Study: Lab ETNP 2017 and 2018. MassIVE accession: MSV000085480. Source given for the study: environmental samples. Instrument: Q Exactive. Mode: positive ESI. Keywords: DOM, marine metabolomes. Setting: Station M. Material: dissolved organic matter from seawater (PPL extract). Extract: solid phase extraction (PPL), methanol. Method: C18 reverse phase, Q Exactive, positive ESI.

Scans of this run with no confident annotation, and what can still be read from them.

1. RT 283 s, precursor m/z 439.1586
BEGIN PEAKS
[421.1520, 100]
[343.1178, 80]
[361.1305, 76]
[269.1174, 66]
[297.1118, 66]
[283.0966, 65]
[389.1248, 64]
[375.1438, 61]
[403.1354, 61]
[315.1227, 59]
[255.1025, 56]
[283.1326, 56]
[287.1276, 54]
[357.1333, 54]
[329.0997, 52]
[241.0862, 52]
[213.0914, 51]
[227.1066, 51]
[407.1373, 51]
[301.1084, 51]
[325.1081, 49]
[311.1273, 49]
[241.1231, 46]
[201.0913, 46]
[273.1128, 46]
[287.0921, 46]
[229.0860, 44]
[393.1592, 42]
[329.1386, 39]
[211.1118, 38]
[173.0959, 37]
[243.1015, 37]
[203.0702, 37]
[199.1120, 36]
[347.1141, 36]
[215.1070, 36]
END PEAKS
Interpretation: Likely metal adduct ion. Estimated probability 0.56.

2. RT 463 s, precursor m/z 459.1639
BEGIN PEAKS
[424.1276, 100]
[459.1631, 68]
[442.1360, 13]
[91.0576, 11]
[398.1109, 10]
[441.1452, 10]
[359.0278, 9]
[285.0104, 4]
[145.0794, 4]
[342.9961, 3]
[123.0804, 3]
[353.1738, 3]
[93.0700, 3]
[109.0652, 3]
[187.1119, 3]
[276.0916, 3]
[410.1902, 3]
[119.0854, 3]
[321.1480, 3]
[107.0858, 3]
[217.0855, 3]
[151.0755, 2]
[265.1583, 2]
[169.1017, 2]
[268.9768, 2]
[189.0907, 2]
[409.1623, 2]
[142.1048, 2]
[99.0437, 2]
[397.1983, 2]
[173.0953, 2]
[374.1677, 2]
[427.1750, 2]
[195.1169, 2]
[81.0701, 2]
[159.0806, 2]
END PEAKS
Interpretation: Candidate ion formulas, none certain: C23H24N4NaO5+ (67% of fragment height). Precursor loses H2O + NH3 to 424.1276.

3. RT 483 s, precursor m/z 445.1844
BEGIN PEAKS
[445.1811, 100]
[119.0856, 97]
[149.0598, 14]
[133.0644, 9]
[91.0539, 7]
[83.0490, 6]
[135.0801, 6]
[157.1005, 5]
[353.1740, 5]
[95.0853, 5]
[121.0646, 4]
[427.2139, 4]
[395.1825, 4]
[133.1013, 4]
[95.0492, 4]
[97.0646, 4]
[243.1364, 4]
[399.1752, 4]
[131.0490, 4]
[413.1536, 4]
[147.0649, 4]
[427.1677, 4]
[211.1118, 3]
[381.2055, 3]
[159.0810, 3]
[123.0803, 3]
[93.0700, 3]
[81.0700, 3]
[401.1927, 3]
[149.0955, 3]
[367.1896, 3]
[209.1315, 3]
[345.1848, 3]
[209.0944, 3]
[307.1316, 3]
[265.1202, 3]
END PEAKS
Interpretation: Candidate ion formulas, none certain: C23H26N4NaO4+ (84% of fragment height). By mass alone: 135.0801 C9H11O+, 133.0644 C9H9O+, 119.0856 C9H11+, 91.0539 C7H7+, 83.0490 C5H7O+.

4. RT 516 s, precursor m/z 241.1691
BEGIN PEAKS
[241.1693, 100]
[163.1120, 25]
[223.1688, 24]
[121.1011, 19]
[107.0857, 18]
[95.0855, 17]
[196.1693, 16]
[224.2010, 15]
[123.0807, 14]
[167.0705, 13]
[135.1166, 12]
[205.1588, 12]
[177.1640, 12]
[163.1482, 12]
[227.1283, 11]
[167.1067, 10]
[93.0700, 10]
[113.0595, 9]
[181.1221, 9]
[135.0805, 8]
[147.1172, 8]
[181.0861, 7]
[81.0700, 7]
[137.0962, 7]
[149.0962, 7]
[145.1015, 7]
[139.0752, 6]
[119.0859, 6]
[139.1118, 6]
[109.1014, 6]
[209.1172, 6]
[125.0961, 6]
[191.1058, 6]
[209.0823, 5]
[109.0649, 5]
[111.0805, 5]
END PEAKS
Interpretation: By mass alone: 167.1067 C10H15O2+, 163.1482 C12H19+, 147.1172 C11H15+, 145.1015 C11H13+, 135.1166 C10H15+, 121.1011 C9H13+, 119.0859 C9H11+, 109.1014 C8H13+, 107.0857 C8H11+, 95.0855 C7H11+, 93.0700 C7H9+, 81.0700 C6H9+.

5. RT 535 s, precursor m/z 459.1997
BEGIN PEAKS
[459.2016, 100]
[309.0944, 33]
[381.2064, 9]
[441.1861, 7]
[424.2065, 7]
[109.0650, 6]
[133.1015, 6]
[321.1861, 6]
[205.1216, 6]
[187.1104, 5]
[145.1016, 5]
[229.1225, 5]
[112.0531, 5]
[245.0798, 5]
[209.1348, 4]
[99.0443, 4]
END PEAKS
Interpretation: By mass alone: 145.1016 C11H13+, 133.1015 C10H13+, 109.0650 C7H9O+, 99.0443 C5H7O2+.

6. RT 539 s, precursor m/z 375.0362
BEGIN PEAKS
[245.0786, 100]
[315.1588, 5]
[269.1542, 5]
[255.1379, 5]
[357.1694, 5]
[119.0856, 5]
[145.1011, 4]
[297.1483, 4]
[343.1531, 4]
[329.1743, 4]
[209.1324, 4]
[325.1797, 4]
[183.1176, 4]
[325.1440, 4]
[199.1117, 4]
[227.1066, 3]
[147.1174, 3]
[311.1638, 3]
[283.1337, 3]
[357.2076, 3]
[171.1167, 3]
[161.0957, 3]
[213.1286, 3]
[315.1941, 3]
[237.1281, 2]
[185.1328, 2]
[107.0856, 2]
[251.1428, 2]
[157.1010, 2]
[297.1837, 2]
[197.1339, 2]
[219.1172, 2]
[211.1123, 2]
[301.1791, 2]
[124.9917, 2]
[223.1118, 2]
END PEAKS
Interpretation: Candidate ion formulas, none certain: C15H16ClF3KO3+ (37% of fragment height). The first would be C15H16ClF3O3 as [M+K]+. If C15H16ClF3KO3+: assigned ions: 245.0786 C12H12F3O2+, 145.1011 C11H13+, 119.0856 C9H11+.

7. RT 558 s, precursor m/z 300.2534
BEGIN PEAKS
[149.0963, 100] C10H13O+
[121.0649, 36] C8H9O+
[109.1012, 16] C8H13+
[252.1858, 14]
[237.1853, 12] C15H25O2+
[155.1070, 10] C9H15O2+
[191.1794, 7] C14H23+
[255.1956, 7] C15H27O3+
[207.1376, 6]
[265.1437, 6]
[121.1013, 5] C9H13+
[137.0961, 5] C9H13O+
[91.0544, 5] C7H7+
[109.0650, 5] C7H9O+
[97.0650, 5] C6H9O+
[107.0490, 4] C7H7O+
[241.2597, 4]
[194.8691, 4]
END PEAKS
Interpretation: C17H34NO3+; most likely C17H30O3 as [M+NH4]+. No structure assigned. A better scan would help confirm this. Estimated probability 0.77.

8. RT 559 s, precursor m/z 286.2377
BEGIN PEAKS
[268.2636, 100]
[142.1227, 74] C8H16NO+
[230.2116, 63] C13H28NO2+
[269.2113, 55] C16H29O3+
[177.1638, 38] C13H21+
[86.0602, 30] C4H8NO+
[195.1741, 30] C13H23O+
[212.2009, 28] C13H26NO+
[95.0855, 27] C7H11+
[81.0700, 19] C6H9+
[100.0757, 17] C5H10NO+
[121.1015, 16] C9H13+
[109.1014, 16] C8H13+
[97.1011, 15] C7H13+
[83.0857, 15] C6H11+
[210.1852, 14] C13H24NO+
[135.1170, 11] C10H15+
[213.1851, 9] C13H25O2+
[107.0855, 8] C8H11+
[125.0964, 7] C8H13O+
[111.0808, 7] C7H11O+
[97.0650, 7] C6H9O+
[111.1169, 7] C8H15+
[93.0701, 7] C7H9+
[175.1483, 6] C13H19+
[123.1171, 6] C9H15+
[139.1122, 6] C9H15O+
[153.0910, 5] C9H13O2+
[149.1326, 5] C11H17+
[147.1168, 5] C11H15+
[174.1495, 5] C9H20NO2+
[245.0791, 5]
[133.1015, 5] C10H13+
[85.1014, 4] C6H13+
[167.1082, 4]
[119.0855, 4] C9H11+
END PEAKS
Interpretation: Composition C16H32NO3+; not identified further. Estimated probability 0.97.

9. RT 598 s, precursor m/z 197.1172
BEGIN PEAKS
[165.0700, 100]
[95.0857, 81] C7H11+
[141.0912, 62] C8H13O2+
[141.0547, 59] C7H9O3+
[109.1012, 55] C8H13+
[197.1172, 45] precursor
[179.1065, 45] C11H15O2+
[123.0803, 45] C8H11O+
[81.0702, 45] C6H9+
[137.0963, 38] C9H13O+
[151.1481, 27]
[151.1118, 25] C10H15O+
[113.0599, 24] C6H9O2+
[123.0442, 24] C7H7O2+
[123.1172, 24] C9H15+
[138.0662, 22]
[99.0441, 22] C5H7O2+
[179.1433, 22]
[95.0492, 22] C6H7O+
[139.0755, 21] C8H11O2+
[137.1325, 20]
[179.0854, 20]
[121.1013, 20] C9H13+
[83.0858, 18] C6H11+
[161.1327, 16]
[127.0755, 16] C7H11O2+
[119.0854, 16] C9H11+
[133.1012, 16] C10H13+
[109.0649, 16] C7H9O+
[97.0284, 14] C5H5O2+
[93.0699, 14] C7H9+
[105.0697, 14] C8H9+
[107.0855, 13] C8H11+
[137.0600, 12] C8H9O2+
[111.0806, 11] C7H11O+
[161.0962, 11] C11H13O+
END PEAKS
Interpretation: Composition C11H17O3+; not identified further. Estimated probability 1.00.

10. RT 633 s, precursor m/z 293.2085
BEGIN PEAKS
[293.2089, 100] precursor
[261.1846, 26]
[123.0239, 21]
[109.1011, 15] C8H13+
[121.1012, 11] C9H13+
[95.0853, 10] C7H11+
[215.1794, 10] C16H23+
[219.1382, 9]
[81.0700, 9] C6H9+
[233.1902, 8] C16H25O+
[123.0805, 8] C8H11O+
[119.0855, 7] C9H11+
[135.1170, 7] C10H15+
[275.2009, 7]
[159.1167, 6] C12H15+
[111.0805, 6] C7H11O+
[145.1012, 6] C11H13+
[147.1162, 6] C11H15+
[107.0855, 5] C8H11+
[123.1168, 5] C9H15+
[133.1012, 5] C10H13+
[201.1265, 5]
[135.0808, 5] C9H11O+
[161.1324, 4] C12H17+
[243.1742, 4]
[93.0698, 4] C7H9+
[149.1324, 4] C11H17+
[275.2364, 4]
[177.1274, 4]
[131.0856, 4] C10H11+
[197.0571, 3]
[85.0647, 3] C5H9O+
[83.0857, 3] C6H11+
[121.0651, 3] C8H9O+
[187.1478, 3] C14H19+
[97.0648, 3] C6H9O+
END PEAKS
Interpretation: C16H30NaO3+; most likely C16H30O3 as [M+Na]+. No structure assigned. Another ion of the same compound would help confirm this. Estimated probability 0.86.

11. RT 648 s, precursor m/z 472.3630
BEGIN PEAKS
[233.1897, 100] C16H25O+
[181.1221, 75] C11H17O2+
[87.0441, 68] C4H7O2+
[133.0858, 66]
[121.0646, 65] C8H9O+
[249.1483, 60] C15H21O3+
[277.2156, 57]
[161.0962, 52] C11H13O+
[89.0596, 47]
[455.3358, 38] C26H47O6+
[267.1591, 27]
[163.1120, 26] C11H15O+
[209.1173, 25] C12H17O3+
[147.0805, 25] C10H11O+
[321.2423, 20]
[135.0806, 20] C9H11O+
[119.0491, 19] C8H7O+
[165.0912, 17] C10H13O2+
[101.0601, 13] C5H9O2+
[187.1118, 12] C13H15O+
[205.1223, 11] C13H17O2+
[273.2225, 11]
[189.1280, 11] C13H17O+
[137.0959, 11] C9H13O+
[177.1274, 10] C12H17O+
[149.0960, 10] C10H13O+
[109.1014, 9] C8H13+
[159.1171, 9] C12H15+
[93.0697, 8] C7H9+
[81.0701, 8] C6H9+
[123.1166, 7] C9H15+
[420.7503, 7]
[133.0649, 7] C9H9O+
[91.0542, 7] C7H7+
[135.1164, 7] C10H15+
[207.1377, 7] C13H19O2+
END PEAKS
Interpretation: [M+NH4]+ of C26H46O6; a weak lead is CCOCCOCCOCCOCCOCCOc1ccc(C(C)(C)CC(C)(C)C)cc1 or something close to it. Estimated probability 0.51.
Possible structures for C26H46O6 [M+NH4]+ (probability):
  CCOCCOCCOCCOCCOCCOc1ccc(C(C)(C)CC(C)(C)C)cc1 18%
  CCC(C)(C)c1ccc(OCCOCCOCCOCCOCCO)c(C(C)(C)CC)c1 11%
  other 71%
